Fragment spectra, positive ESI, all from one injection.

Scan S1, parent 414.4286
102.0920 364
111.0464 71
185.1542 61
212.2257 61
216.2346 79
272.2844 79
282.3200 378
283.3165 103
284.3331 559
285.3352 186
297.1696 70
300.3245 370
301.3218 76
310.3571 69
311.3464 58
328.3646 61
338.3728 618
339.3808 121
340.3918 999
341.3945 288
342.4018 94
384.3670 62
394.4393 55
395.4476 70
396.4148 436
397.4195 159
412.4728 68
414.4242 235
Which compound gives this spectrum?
The ion is C26H56NO2+. This scan alone may not settle the call. tR 10.5 min.

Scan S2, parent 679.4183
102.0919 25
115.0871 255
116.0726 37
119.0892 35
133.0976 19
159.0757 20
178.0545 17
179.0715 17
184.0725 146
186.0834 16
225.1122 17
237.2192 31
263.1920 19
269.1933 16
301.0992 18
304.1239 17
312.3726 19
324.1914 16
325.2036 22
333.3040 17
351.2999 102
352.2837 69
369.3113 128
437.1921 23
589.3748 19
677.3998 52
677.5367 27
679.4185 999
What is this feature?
Small ions: 115.0871 C5H11N2O+, 102.0919 C5H12NO+. No confident formula. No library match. tR 7.4 min.

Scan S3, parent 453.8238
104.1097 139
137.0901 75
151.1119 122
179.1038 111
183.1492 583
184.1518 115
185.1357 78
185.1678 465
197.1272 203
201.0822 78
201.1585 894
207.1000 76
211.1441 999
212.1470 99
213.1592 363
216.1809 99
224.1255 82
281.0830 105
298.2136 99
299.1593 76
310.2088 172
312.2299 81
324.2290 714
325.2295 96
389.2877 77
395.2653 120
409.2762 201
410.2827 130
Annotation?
No confident formula. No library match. tR 4.3 min.

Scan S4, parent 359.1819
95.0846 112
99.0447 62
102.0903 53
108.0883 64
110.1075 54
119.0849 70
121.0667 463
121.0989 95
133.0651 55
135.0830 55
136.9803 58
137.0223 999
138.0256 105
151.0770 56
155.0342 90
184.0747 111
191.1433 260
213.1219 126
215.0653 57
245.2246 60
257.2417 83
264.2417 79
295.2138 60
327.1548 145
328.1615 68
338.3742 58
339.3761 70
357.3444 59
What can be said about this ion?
Ion formula probably C19H28NaO5+. tR 6.9 min.

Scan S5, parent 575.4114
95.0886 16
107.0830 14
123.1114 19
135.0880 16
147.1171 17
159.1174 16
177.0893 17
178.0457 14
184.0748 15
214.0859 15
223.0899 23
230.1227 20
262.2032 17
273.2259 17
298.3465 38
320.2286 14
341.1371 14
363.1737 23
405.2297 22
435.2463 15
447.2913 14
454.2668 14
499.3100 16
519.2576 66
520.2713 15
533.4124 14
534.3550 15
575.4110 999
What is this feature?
Small ions: 159.1174 C12H15+, 147.1171 C11H15+. No confident formula. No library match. tR 7.0 min.

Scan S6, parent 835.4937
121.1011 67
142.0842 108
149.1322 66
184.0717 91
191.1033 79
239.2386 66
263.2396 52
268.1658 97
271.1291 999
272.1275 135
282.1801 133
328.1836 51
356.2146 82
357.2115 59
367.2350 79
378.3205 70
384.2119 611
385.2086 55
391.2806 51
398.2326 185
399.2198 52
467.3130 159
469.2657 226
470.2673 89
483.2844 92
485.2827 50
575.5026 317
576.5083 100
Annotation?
Small ions: 149.1322 C11H17+, 121.1011 C9H13+. No confident formula. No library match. tR 6.6 min.

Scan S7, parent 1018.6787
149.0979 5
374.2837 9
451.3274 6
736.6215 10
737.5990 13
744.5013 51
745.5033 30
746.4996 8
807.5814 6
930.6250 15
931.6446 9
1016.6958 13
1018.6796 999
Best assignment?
Likely Surfactin C, CC(C)CCCCCCCCCC1CC(O)=NC(CCC(=O)O)C(O)=NC(CC(C)C)C(O)=NC(CC(C)C)C(O)=NC(C(C)C)C(O)=NC(CC(=O)O)C(O)=NC(CC(C)C)C(O)=NC(CC(C)C)C(=O)O1 or a close isomer (C53H93N7O13, [M+H-H2O]+). This scan alone may not settle the call. tR 7.5 min.
Ranked candidates for C53H93N7O13 [M+H-H2O]+: Surfactin C, CC(C)CCCCCCCCCC1CC(O)=NC(CCC(=O)O)C(O)=NC(CC(C)C)C(O)=NC(CC(C)C)C(O)=NC(C(C)C)C(O)=NC(CC(=O)O)C(O)=NC(CC(C)C)C(O)=NC(CC(C)C)C(=O)O1, p=0.21; none of these, p=0.79
Peaks: m/z 1018.6796 precursor; m/z 931.6446 C50H87N6O10+ loss of C3H5NO2; m/z 930.6250 C49H84N7O10+ loss of C4H8O2; m/z 745.5033 C42H69N2O9+; m/z 374.2837 C27H36N+

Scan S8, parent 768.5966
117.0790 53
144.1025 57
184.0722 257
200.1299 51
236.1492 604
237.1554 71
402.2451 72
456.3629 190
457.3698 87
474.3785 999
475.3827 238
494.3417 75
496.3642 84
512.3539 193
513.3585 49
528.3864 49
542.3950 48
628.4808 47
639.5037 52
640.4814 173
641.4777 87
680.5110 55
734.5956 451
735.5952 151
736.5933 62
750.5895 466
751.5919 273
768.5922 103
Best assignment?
Mass differences fit H2O to 750.5895. Small ions: 144.1025 C7H14NO2+. No confident formula. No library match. tR 9.2 min.

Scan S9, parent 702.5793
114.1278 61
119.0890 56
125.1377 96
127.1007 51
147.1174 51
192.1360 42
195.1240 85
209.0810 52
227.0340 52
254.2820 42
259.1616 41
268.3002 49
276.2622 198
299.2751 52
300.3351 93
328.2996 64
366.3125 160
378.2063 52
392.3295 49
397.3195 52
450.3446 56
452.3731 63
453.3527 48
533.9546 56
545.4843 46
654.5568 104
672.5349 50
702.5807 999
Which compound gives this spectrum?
Small ions: 147.1174 C11H15+, 114.1278 C7H16N+. No confident formula. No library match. tR 11.2 min.

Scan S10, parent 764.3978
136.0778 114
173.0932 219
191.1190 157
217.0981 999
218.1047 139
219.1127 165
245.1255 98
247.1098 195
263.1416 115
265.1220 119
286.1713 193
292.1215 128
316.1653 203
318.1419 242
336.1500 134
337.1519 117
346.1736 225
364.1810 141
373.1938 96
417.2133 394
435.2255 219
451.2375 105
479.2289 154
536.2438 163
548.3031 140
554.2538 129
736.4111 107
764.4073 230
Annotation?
[M+H]+ of C39H53N7O9; a weak lead is Talaromin A, CCC(C)C1NC(=O)C(C)NC(=O)C(C(C)O)NC(=O)C(Cc2ccc(O)cc2)NC(=O)C(C(C)C)NC(=O)c2ccccc2NC(=O)C2CCCN2C1=O or something close to it. tR 4.4 min.
Ranked candidates for C39H53N7O9 [M+H]+: Talaromin A, CCC(C)C1NC(=O)C(C)NC(=O)C(C(C)O)NC(=O)C(Cc2ccc(O)cc2)NC(=O)C(C(C)C)NC(=O)c2ccccc2NC(=O)C2CCCN2C1=O, p=0.20; none of these, p=0.80
Peaks: m/z 764.4073 precursor; m/z 536.2438 C31H36O8+•; m/z 451.2375 C30H31N2O2+; m/z 435.2255 C21H31N4O6+; m/z 346.1736 C13H24N5O6+; m/z 337.1519 C15H21N4O5+; m/z 336.1500 C23H18N3+; m/z 318.1419 C11H20N5O6+; m/z 316.1653 C17H22N3O3+; m/z 286.1713 C8H24N5O6+; m/z 265.1220 C18H17O2+; m/z 263.1416 C17H17N3+•; m/z 247.1098 C16H13N3+•; m/z 245.1255 C9H17N4O4+; m/z 219.1127 C12H15N2O2+; m/z 218.1047 C10H12N5O+; m/z 217.0981 C12H13N2O2+; m/z 191.1190 C11H15N2O+; m/z 173.0932 C7H13N2O3+

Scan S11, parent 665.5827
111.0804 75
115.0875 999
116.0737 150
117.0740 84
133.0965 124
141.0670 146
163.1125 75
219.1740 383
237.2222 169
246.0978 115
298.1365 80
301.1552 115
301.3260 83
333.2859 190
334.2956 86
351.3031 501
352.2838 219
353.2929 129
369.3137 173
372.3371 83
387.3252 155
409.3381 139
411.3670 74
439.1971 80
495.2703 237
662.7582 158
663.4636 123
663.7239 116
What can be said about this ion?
Ion formula probably C40H77N2O5+. tR 11.1 min.
Ranked candidates for C40H76N2O5 [M+H]+: CCCCCCCCCCCCCC(CC(=O)NC(CCCN)C(=O)O)OC(=O)CCCCCCCCCC1CC1CCCCCC, p=0.10; CCCCCCCCCC=CCCCCCCCC(=O)OC(CCCCCCCC)CCCCCCC(=O)NC(CCCN)C(=O)O, p=0.08; none of these, p=0.82
Peaks: m/z 369.3137 C21H41N2O3+; m/z 352.2838 C21H38NO3+; m/z 351.3031 C21H39N2O2+; m/z 334.2956 C18H40NO4+; m/z 237.2222 C16H29O+; m/z 219.1740 C15H23O+; m/z 163.1125 C11H15O+; m/z 141.0670 C6H9N2O2+; m/z 133.0965 C5H13N2O2+; m/z 115.0875 C5H11N2O+; m/z 111.0804 C7H11O+

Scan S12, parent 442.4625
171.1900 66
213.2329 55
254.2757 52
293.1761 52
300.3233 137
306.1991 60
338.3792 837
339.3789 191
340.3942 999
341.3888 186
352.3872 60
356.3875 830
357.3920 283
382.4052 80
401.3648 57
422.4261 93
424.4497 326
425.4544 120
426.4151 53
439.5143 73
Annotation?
Candidate ion formulas, none certain: C28H60NO2+ (44% of fragment height). If right, neutral C28H59NO2, [M+H]+. Under C28H60NO2+: assigned ions: 424.4497 C28H58NO+, 382.4052 C25H52NO+, 356.3875 C23H50NO+, 340.3942 C23H50N+, 338.3792 C23H48N+. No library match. tR 11.4 min.

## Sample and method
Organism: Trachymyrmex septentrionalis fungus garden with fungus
Instrument: maXis
Method: C18 reverse phase, ESI positive, maXis Q-TOF
Strain: JKS1884
Material: fungus garden
Extract: dichloromethane-methanol 2:1
Dataset: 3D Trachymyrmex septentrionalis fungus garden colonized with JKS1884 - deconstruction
